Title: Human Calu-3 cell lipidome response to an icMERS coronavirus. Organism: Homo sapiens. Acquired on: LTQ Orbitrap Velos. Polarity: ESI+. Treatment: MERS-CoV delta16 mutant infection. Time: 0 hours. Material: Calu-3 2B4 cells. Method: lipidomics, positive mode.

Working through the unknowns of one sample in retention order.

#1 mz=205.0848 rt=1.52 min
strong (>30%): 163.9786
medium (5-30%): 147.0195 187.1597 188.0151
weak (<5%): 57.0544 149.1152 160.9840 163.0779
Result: Reads as inorganic or metal-containing ion. A better scan would help confirm this. (p = 0.78)

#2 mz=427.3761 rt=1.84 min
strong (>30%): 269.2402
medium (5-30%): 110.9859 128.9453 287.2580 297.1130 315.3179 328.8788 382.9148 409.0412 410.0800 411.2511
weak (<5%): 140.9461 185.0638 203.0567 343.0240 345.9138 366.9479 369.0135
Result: Ion formula probably C26H51O4+. Some main peaks are unassigned, so the spectrum may be mixed.

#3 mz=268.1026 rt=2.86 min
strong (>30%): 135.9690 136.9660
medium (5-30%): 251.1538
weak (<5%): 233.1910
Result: The ion is C10H14N5O4+. A better scan would help confirm this. Some main peaks are unassigned, so the spectrum may be mixed.

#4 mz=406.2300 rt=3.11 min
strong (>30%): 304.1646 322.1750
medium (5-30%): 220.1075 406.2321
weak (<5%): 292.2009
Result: Tentative formulas, best first: C21H32N3O5+ (score 0.44, explains 97%).

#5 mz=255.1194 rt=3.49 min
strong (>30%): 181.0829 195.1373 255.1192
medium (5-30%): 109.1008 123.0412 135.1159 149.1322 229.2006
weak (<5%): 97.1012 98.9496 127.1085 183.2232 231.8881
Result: Small ions: 109.1008 C8H13+.

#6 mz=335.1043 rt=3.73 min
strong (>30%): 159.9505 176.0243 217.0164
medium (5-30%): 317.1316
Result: The ion is C16H19N2O4S+. A better scan would help confirm this. Some main peaks are unassigned, so the spectrum may be mixed.

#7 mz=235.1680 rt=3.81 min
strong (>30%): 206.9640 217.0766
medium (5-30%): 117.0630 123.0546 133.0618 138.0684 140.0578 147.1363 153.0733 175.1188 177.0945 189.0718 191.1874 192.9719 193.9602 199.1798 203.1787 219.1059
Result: The ion is C15H23O2+. A better scan would help confirm this. Some main peaks are unassigned, so the spectrum may be mixed.

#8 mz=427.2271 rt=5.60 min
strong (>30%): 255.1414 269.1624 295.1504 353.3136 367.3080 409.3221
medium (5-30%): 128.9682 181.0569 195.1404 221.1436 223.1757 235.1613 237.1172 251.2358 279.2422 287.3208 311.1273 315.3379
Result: The ion is C20H36NaO8+. A better scan would help confirm this. Some main peaks are unassigned, so the spectrum may be mixed.
